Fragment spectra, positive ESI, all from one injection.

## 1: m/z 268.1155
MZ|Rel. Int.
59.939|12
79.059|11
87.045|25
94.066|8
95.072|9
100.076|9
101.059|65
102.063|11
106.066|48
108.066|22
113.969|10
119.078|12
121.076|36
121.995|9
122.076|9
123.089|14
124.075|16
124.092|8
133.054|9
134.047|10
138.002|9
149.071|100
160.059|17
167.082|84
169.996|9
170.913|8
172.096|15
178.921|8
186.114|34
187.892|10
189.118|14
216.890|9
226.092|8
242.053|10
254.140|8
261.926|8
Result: By mass alone: 94.066 C6H8N+, 87.045 C4H7O2+. Formula: undetermined. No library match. Retention time: 3.2 min.

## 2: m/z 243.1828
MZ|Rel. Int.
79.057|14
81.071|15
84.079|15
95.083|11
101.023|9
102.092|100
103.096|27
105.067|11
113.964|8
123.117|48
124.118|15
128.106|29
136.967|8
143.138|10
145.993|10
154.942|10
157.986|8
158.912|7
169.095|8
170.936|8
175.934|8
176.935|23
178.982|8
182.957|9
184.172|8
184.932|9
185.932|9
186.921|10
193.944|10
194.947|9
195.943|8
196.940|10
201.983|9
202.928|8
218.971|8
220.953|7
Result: By mass alone: 84.079 C5H10N+, 81.071 C6H9+. Formula: undetermined. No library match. Retention time: 2.1 min.

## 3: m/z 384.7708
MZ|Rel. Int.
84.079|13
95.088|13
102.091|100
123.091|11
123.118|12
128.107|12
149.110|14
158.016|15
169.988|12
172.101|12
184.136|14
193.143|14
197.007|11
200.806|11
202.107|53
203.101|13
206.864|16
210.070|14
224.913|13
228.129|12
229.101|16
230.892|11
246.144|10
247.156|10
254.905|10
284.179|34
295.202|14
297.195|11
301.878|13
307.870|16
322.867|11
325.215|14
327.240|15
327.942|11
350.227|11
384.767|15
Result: By mass alone: 123.118 C9H15+, 84.079 C5H10N+. Formula: undetermined. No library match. Retention time: 2.8 min.

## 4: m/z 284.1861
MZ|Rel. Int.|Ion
81.940|8|
83.086|10|C6H11+
94.067|9|C6H8N+ loss of C9H18O4
99.044|8|C5H7O2+ loss of C10H19NO2
101.022|21|C4H5O3+ loss of C11H21NO
101.950|8|
102.092|18|C5H12NO+ loss of C10H14O3
103.096|10|
110.059|9|C6H8NO+ loss of C9H18O3
110.095|8|
117.091|7|C6H13O2+ loss of C9H13NO2
123.116|13|C9H15+ loss of C6H11NO4
132.932|8|
140.143|8|C9H18N+ loss of C6H8O4
141.966|9|
145.049|73|C6H9O4+ loss of C9H17N
146.054|12|
149.068|7|
150.898|8|
154.912|7|
162.973|8|
178.963|9|
184.005|7|
184.107|8|
186.831|8|
202.108|100|C9H16NO4+ loss of C6H10
203.109|8|
204.109|8|
210.999|7|
212.144|8|C15H18N+ loss of H8O4
216.151|8|
227.923|9|
229.131|7|
239.136|8|
245.147|9|
256.150|9|
Result: Ion formula probably C15H26NO4+. Confidence 0.60. Retention time: 2.9 min.

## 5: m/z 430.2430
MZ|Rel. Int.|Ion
84.082|4|C5H10N+ tetrahydropyridinium (piperidine type)
99.044|9|C5H7O2+
102.091|7|C5H12NO+
115.040|10|C5H7O3+ (*C(=O)CCC(=O)OC)
123.117|11|C9H15+
133.049|4|
155.076|3|
159.065|26|C7H11O4+ (*CCOC(=O)CCC(=O)OC)
160.070|5|
172.096|4|
176.090|6|C7H14NO4+
216.123|100|C10H18NO4+
217.129|13|
242.138|8|C12H20NO4+ loss of C9H16O4
298.197|4|
299.198|3|
430.240|13|C21H36NO8+ precursor
Result: Likely COC(=O)CCC(=O)OCCN1C(C)(C)CC(OC(=O)CCC(=O)OC)CC1(C)C (C21H35NO8, [M+H]+). Confidence 0.76. Retention time: 3.4 min.
Structure candidates for C21H35NO8 [M+H]+, most likely first: COC(=O)CCC(=O)OCCN1C(C)(C)CC(OC(=O)CCC(=O)OC)CC1(C)C, p=0.76; something else, p=0.24

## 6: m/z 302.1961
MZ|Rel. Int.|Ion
81.070|24|C6H9+
82.075|4|
84.082|10|C5H10N+
85.062|6|
85.095|4|
89.064|4|
93.078|5|
95.086|4|C7H11+
99.045|13|C5H7O2+
101.021|5|
102.091|100|C5H12NO+
103.094|15|
108.095|4|
115.040|4|
115.069|5|
119.036|4|
123.118|45|C9H15+ loss of C6H13NO5
124.120|13|
128.107|23|C7H14NO+ loss of C8H14O4
129.114|4|
145.050|23|C6H9O4+ loss of C9H19NO
146.050|7|
159.062|13|
171.100|4|
181.979|6|
182.884|4|
202.107|46|C9H16NO4+ loss of C6H12O
215.126|4|C11H19O4+ loss of C4H9NO
216.126|17|
218.810|5|
235.931|4|
238.936|4|
263.870|5|
266.944|4|
281.895|6|
302.197|35|C15H28NO5+ precursor
Result: C15H28NO5+; most likely C15H27NO5 as [M+H]+. No structure assigned. Confidence 0.79. Retention time: 0.3 min.
Structure candidates for C15H27NO5 [M+H]+, most likely first: CC1(C)CC(OC(=O)CCC(=O)O)CC(C)(C)N1CCO, p=0.10; CCON1C(C)(C)CC(OC(=O)CCC(=O)O)CC1(C)C, p=0.09; CC1(C)CC(O)CC(C)(C)N1CCOC(=O)CCC(=O)O, p=0.08; something else, p=0.73

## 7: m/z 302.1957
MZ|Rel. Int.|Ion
81.073|10|
84.079|13|C5H10N+
85.064|7|C5H9O+
94.067|6|C6H8N+
95.086|7|C7H11+
97.961|6|
101.024|6|C4H5O3+
101.882|6|
102.092|100|C5H12NO+
103.092|10|
107.088|13|
109.098|7|
123.118|53|C9H15+ loss of C6H13NO5
124.119|7|
128.106|12|C7H14NO+ loss of C8H14O4
135.013|6|
142.981|7|
162.881|6|
169.986|7|
175.939|6|
180.897|6|
183.923|7|
184.168|6|C11H22NO+ loss of C4H6O4
188.918|7|
199.925|6|
203.994|7|
208.890|7|
216.882|7|
219.876|7|
222.991|7|
231.911|6|
251.892|6|
258.044|6|
275.871|7|
296.928|6|
302.195|27|C15H28NO5+ precursor
Result: Ion formula probably C15H28NO5+. Confidence 0.82. Retention time: 0.9 min.

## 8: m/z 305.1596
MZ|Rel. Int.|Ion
51.015|5|
83.048|7|C5H7O+
84.958|5|
93.036|8|
99.042|5|
101.062|7|
111.044|19|C6H7O2+ loss of C8H18O5
113.060|21|C6H9O2+ loss of C8H16O5
115.041|5|C5H7O3+ loss of C9H18O4
123.091|8|
127.075|15|C7H11O2+ loss of C7H14O5
137.061|17|C8H9O2+ loss of C6H16O5
149.074|5|
153.872|5|
155.070|100|C8H11O3+ loss of C6H14O4
155.167|5|
156.074|16|
156.140|5|
156.963|5|
173.081|34|C8H13O4+ loss of C6H12O3
174.124|5|
182.089|7|
195.014|5|
198.094|7|
206.164|6|
213.142|5|
229.077|5|
245.064|8|
245.900|5|
251.945|6|
252.871|5|
261.132|8|C12H21O6+ loss of C2H4O
274.899|6|
286.961|5|
303.137|8|
305.157|12|C14H25O7+ precursor
Result: C14H25O7+; most likely C14H24O7 as [M+H]+. No structure assigned. This scan alone may not settle the call. Confidence 0.80. Retention time: 3.7 min.
Structure candidates, most likely first: 1,4,7,10,13-pentaoxacyclononadecane-14,19-dione, O=C1CCCCC(=O)OCCOCCOCCOCCO1 as [M+H]+, p=0.30; bis[2-(2-hydroxyethoxy)ethyl] hexanedioate, O=C(CCCCC(=O)OCCOCCO)OCCOCCO as [M+H-H2O]+, p=0.07; something else, p=0.63

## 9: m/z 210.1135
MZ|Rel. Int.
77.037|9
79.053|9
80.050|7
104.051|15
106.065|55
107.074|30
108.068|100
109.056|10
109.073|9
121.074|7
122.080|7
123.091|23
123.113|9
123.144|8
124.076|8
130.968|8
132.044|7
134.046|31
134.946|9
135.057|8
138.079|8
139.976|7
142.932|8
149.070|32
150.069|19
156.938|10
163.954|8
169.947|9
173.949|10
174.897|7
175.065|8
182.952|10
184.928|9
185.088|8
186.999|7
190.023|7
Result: By mass alone: 122.080 C4H12NO3+, 80.050 C5H6N+. Formula: undetermined. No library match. Retention time: 3.3 min.

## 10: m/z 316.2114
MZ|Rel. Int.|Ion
81.072|16|C6H9+
82.071|6|
84.081|7|C5H10N+
86.063|8|
95.086|7|C7H11+
98.957|8|
102.025|7|
102.091|100|C5H12NO+
103.101|10|
106.062|8|
108.068|6|
108.093|5|
115.040|21|C5H7O3+
123.117|22|C9H15+ loss of C7H15NO5
124.093|7|
124.118|13|
128.104|13|
129.107|6|
142.127|8|
145.067|6|C10H9O+ loss of C6H21NO4
146.127|10|
148.066|8|
153.964|7|
154.048|5|
168.925|8|
169.015|8|
181.053|6|
184.167|8|
208.971|6|
218.889|7|
226.855|6|
232.905|6|
242.998|8|
250.877|6|
252.877|6|
316.210|10|C16H30NO5+ precursor
Result: C16H30NO5+; most likely C16H29NO5 as [M+H]+. No structure assigned. This scan alone may not settle the call. Confidence 0.85. Retention time: 2.4 min.
Structure candidates for C16H29NO5 [M+H]+, most likely first: COC(=O)CCC(=O)OCCN1C(C)(C)CC(O)CC1(C)C, p=0.09; CC1(C)CC(OC(=O)CCCC(=O)O)CC(C)(C)N1CCO (in silico), p=0.03; something else, p=0.88

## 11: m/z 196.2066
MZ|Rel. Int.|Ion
84.958|8|
98.959|8|
107.047|6|
112.111|5|C7H14N+ (*N(C)C1CCCCC1)
113.119|8|
114.127|90|C7H16N+ (*N(C)C1CCCCC1)
115.132|6|
116.137|8|
117.097|10|
118.920|5|
121.113|7|
124.008|6|
130.984|7|
138.960|5|
147.962|9|
149.959|4|
154.910|7|
157.038|9|
167.983|7|
170.970|6|
171.084|8|
172.095|5|
174.952|8|
174.971|4|
176.935|6|
183.081|7|
185.009|5|
186.896|6|
186.923|4|
188.917|5|
193.972|6|
194.135|7|
196.207|100|C13H26N+ precursor
Result: Likely N,N-Dicyclohexylmethylamine, CN(C1CCCCC1)C1CCCCC1 (C13H25N, [M+H]+). This scan alone may not settle the call. Confidence 0.82. Retention time: 3.3 min.
Structure candidates for C13H25N [M+H]+, most likely first: N,N-Dicyclohexylmethylamine, CN(C1CCCCC1)C1CCCCC1, p=0.82; N-hept-6-enylcyclohexanamine, C=CCCCCCNC1CCCCC1, p=0.05; something else, p=0.13

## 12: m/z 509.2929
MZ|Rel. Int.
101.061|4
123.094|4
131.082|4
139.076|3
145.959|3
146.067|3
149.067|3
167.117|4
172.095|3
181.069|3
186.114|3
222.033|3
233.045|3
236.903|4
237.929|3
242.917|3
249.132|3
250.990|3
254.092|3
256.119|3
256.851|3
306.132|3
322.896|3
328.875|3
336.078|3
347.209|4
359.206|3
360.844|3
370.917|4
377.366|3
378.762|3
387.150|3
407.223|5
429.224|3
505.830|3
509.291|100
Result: Ion formula probably C22H46NaO11+. Another ion of the same compound would help confirm this. Retention time: 3.7 min.

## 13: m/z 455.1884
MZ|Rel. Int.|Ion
101.025|8|C4H5O3+
101.061|8|C5H9O2+
134.994|6|C3H3O6+
135.080|7|
148.064|6|
160.810|6|
172.097|13|
177.984|8|
184.032|7|
190.109|8|
198.991|6|
202.110|7|
212.093|7|
219.098|7|C11H16NaO3+
225.176|6|
238.878|6|
239.089|100|
240.089|9|
242.050|7|
244.146|7|
245.147|7|
245.948|7|
272.144|10|
277.877|7|
312.858|8|
312.886|6|
317.914|7|
325.143|7|
326.949|6|
344.971|8|
350.805|6|
360.255|9|
371.262|8|
397.769|7|
452.749|8|
455.192|20|C20H32NaO10+ precursor
Result: Tentatively Lactone G (AA-DEG), O=C1CCCCC(=O)OCCOCCO1 (C10H16O5, [2M+Na]+). Another ion of the same compound would help confirm this. Confidence 0.58. Retention time: 3.2 min.

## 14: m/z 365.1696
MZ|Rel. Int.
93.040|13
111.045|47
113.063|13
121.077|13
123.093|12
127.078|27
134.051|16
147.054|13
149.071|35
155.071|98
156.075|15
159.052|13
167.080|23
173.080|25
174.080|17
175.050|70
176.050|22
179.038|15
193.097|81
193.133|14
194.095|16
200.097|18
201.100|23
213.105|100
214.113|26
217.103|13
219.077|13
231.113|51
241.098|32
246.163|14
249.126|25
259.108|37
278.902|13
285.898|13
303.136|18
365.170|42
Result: By mass alone: 123.093 C7H11N2+. Formula: undetermined. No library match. Retention time: 3.7 min.

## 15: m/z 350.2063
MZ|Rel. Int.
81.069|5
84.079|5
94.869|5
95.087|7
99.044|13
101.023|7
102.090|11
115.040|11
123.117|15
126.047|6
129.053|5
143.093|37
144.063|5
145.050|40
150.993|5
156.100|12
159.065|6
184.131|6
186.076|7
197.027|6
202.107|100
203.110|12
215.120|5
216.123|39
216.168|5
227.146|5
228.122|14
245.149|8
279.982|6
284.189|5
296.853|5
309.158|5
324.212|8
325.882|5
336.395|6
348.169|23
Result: By mass alone: 95.087 C7H11+. Tentative formulas, best first: C18H28N3O4+ (score 0.19, explains 79%). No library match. Retention time: 3.2 min.

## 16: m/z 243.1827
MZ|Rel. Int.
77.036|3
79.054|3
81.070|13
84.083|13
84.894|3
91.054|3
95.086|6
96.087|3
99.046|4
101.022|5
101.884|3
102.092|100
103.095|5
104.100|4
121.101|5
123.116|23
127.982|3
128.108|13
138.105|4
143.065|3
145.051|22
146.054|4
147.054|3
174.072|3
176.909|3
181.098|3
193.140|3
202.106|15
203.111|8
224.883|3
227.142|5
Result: By mass alone: 95.086 C7H11+, 84.083 C5H10N+. Formula: undetermined. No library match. Retention time: 0.3 min.

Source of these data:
Acquired on: maXis
Study design: Background analysis of catchall buccal swabs, run without human sample material, to characterise chemical background from the swab itself. Swab extracts and zero-volume injections were analysed by positive-mode LC-MS/MS.
This injection: run type: blank; method: C18 reversed phase, positive mode, LC-MS/MS, maXis Impact
Data set: Swab background analysis of catchall buccal swabs
Keywords: Swab background
MassIVE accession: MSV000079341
